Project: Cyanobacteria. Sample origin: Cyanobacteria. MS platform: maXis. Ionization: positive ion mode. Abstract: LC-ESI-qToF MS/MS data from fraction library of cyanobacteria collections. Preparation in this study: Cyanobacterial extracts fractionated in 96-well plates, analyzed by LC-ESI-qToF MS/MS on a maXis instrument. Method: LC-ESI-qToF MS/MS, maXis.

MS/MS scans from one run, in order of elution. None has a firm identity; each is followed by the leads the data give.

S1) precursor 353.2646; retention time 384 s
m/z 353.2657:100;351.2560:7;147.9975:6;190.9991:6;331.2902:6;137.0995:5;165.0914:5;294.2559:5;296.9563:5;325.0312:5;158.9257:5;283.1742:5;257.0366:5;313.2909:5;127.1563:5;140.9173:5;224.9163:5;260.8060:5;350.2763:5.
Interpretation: Best ion formula, uncertain: C19H38NaO4+. Another ion of the same compound would help confirm this.

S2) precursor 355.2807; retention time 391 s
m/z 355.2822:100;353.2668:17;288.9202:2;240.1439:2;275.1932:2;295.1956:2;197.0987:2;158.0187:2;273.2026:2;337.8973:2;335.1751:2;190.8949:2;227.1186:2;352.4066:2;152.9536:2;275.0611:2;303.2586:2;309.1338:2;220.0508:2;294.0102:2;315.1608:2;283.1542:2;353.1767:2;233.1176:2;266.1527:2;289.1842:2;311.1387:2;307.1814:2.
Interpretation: Best ion formula, uncertain: C19H40NaO4+. Another ion of the same compound would help confirm this.

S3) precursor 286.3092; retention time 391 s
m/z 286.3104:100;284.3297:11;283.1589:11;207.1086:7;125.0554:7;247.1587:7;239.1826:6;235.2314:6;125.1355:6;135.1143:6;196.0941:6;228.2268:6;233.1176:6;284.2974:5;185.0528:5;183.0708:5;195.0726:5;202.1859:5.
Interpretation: Best ion formula, uncertain: C18H40NO+. A better scan would help confirm this.

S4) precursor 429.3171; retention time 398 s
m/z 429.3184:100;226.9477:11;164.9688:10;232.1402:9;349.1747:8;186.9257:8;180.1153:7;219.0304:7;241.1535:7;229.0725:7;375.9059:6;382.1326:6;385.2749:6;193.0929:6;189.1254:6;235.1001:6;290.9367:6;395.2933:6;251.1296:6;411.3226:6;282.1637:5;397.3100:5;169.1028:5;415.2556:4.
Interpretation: Best ion formula, uncertain: C22H46NaO6+. Another ion of the same compound would help confirm this.

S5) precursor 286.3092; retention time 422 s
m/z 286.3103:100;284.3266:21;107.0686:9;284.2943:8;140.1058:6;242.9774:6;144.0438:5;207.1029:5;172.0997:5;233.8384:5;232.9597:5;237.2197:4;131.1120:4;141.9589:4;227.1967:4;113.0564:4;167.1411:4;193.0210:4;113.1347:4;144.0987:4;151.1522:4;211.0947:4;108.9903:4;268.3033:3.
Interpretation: The ion is C18H40NO+. A better scan would help confirm this.

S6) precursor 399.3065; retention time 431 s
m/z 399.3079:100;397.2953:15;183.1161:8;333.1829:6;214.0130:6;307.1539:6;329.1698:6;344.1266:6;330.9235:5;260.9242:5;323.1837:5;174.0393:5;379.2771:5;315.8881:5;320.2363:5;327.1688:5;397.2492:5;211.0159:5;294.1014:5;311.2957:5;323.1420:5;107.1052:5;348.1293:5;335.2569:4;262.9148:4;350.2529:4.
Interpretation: Best ion formula, uncertain: C21H44NaO5+. Another ion of the same compound would help confirm this.

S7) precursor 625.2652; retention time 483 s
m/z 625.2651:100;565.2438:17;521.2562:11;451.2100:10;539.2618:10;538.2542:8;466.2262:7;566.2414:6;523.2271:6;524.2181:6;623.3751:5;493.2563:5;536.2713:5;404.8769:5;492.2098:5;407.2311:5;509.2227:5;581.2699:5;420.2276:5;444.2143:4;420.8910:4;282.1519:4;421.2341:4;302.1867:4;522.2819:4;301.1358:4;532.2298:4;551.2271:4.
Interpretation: Likely formula C35H36N4O7 ([M+H]+, ion C35H37N4O7+). A better scan would help confirm this.
Assigned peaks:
  523.2271 C32H31N2O5+ (C3H6N2O2 lost)
  524.2181 C31H30N3O5+ (C4H7NO2 lost)
  532.2298 C31H34NO7+ (C4H3N3 lost)
  539.2618 C32H35N4O4+ (C3H2O3 lost)
  551.2271 C32H31N4O5+ (C3H6O2 lost)
  565.2438 C33H33N4O5+ (C2H4O2 lost)
  581.2699 C34H37N4O5+ (CO2 lost)
  625.2651 C35H37N4O7+ (precursor)

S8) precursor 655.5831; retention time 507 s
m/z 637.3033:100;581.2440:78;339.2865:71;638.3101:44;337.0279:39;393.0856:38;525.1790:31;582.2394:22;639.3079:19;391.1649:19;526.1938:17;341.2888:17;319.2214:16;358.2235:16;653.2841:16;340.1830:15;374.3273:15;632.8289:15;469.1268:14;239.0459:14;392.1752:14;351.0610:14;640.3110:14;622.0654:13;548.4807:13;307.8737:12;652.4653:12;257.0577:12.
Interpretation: Best ion formula, uncertain: C38H80NaO6+. A better scan would help confirm this. Some main peaks are unassigned, so the spectrum may be mixed.

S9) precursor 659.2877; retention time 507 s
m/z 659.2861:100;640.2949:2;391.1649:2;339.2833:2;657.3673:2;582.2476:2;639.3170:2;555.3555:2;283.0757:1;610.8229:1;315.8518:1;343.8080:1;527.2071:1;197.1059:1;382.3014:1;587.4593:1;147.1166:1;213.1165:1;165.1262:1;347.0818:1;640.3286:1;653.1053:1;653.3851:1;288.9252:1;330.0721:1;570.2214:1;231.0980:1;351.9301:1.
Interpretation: Best ion formula, uncertain: C33H50NaO8P2+. Another ion of the same compound would help confirm this.
Assigned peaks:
  147.1166 C11H15+
  288.9252 C6H4NaO8P2+
  527.2071 C27H38NaO5P2+ (C6H12O3 lost)
  659.2861 C33H50NaO8P2+ (precursor)

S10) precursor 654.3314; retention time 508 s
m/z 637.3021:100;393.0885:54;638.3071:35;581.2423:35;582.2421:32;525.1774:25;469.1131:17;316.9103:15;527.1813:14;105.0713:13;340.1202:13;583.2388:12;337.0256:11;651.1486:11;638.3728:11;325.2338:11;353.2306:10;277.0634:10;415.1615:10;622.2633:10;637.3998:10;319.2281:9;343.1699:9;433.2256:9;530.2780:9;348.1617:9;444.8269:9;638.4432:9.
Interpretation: Best ion formula, uncertain: C33H54NO8P2+. Another ion of the same compound would help confirm this.
Assigned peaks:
  105.0713 C8H9+
  325.2338 C19H33O4+
  353.2306 C20H33O5+
  393.0885 C15H23O8P2+
  415.1615 C16H33O8P2+
  469.1131 C21H27O8P2+ (C12H27N lost)
  525.1774 C25H35O8P2+ (C8H19N lost)
  581.2423 C29H43O8P2+ (C4H11N lost)
  582.2421 C28H42NO8P2+ (C5H12 lost)
  637.3021 C33H51O8P2+ (NH3 lost)

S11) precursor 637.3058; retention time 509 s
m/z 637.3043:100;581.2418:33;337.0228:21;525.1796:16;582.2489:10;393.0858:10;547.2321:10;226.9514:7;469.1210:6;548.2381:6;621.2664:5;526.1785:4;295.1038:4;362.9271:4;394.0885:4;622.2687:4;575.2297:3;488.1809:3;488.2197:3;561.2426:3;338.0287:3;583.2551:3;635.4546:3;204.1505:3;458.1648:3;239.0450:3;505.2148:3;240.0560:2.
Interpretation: Likely formula C33H50O8P2 ([M+H]+, ion C33H51O8P2+). A better scan would help confirm this.
Assigned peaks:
  226.9514 C4H5O7P2+
  393.0858 C15H23O8P2+
  469.1210 C21H27O8P2+ (C12H24 lost)
  525.1796 C25H35O8P2+ (C8H16 lost)
  547.2321 C29H41O6P2+ (C4H10O2 lost)
  575.2297 C30H41O7P2+ (C3H10O lost)
  581.2418 C29H43O8P2+ (C4H8 lost)
  621.2664 C32H47O8P2+ (CH4 lost)
  637.3043 C33H51O8P2+ (precursor)
Structure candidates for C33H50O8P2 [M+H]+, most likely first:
  0.30 CC(C)(C)c1ccc(OP2(=O)OCC3(CO2)COP(=O)(Oc2ccc(C(C)(C)C)cc2C(C)(C)C)OC3)c(C(C)(C)C)c1
  0.70 none of these

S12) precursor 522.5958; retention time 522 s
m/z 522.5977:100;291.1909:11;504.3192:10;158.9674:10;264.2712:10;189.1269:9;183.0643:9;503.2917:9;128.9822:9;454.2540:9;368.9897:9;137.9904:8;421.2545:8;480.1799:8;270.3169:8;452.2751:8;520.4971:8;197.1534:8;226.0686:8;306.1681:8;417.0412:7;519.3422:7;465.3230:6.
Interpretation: Best ion formula, uncertain: C36H76N+. A better scan would help confirm this.

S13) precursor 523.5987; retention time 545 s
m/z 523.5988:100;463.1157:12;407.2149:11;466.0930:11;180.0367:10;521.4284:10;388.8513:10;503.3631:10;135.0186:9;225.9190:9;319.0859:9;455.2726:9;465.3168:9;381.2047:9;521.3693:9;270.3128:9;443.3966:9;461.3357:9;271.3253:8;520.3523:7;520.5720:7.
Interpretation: Best ion formula, uncertain: C36H76N+. What was isolated is the M+1 isotope of that ion.

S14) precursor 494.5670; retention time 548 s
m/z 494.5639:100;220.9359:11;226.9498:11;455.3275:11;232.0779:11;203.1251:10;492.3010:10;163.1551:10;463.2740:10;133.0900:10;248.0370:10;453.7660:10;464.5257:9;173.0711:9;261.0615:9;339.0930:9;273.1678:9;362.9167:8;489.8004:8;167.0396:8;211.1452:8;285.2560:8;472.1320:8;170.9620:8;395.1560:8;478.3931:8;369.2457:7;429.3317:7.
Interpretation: Best ion formula, uncertain: C34H72N+. A better scan would help confirm this.

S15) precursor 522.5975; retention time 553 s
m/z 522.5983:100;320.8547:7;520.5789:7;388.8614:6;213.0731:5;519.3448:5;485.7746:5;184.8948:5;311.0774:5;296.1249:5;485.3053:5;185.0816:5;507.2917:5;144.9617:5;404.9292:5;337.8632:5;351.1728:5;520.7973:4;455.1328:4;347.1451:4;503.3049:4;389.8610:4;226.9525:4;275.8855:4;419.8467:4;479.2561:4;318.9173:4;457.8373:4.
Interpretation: Best ion formula, uncertain: C36H76N+. A better scan would help confirm this.

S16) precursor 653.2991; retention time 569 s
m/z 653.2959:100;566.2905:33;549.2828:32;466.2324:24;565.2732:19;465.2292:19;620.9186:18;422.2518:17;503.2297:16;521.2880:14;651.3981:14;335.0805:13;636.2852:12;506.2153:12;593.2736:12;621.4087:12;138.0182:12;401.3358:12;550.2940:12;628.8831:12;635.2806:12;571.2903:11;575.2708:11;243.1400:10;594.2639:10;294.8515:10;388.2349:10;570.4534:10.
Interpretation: Likely formula C37H40N4O7 ([M+H]+, ion C37H41N4O7+). A better scan would help confirm this.
Assigned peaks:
  138.0182 C6H4NO3+
  243.1400 C16H19O2+
  565.2732 C35H37N2O5+ (C2H4N2O2 lost)
  571.2903 C33H39N4O5+ (C4H2O2 lost)
  593.2736 C35H37N4O5+ (C2H4O2 lost)
  594.2639 C35H36N3O6+ (C2H5NO lost)
  635.2806 C37H39N4O6+ (H2O lost)
  653.2959 C37H41N4O7+ (precursor)

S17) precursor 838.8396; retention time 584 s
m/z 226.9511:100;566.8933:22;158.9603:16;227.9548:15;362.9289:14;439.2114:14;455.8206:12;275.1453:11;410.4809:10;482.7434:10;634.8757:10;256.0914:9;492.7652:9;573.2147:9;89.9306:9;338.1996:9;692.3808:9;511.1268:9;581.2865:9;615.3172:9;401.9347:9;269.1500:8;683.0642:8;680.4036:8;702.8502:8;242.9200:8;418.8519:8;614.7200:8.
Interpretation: Likely salt cluster ion: C12H8O20F6Na11+. A better scan would help confirm this.

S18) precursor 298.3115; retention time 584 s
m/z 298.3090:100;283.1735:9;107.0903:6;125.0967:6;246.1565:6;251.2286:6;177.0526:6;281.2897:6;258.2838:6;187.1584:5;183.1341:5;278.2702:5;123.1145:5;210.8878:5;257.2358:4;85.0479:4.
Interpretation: Best ion formula, uncertain: C19H40NO+. A better scan would help confirm this.

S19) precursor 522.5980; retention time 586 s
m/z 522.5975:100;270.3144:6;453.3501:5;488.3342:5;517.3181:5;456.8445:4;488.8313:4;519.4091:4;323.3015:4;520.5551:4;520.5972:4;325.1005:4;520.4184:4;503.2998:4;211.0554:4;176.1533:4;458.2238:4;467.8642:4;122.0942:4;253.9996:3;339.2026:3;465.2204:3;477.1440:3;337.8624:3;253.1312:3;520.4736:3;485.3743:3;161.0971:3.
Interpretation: Best ion formula, uncertain: C36H76N+.
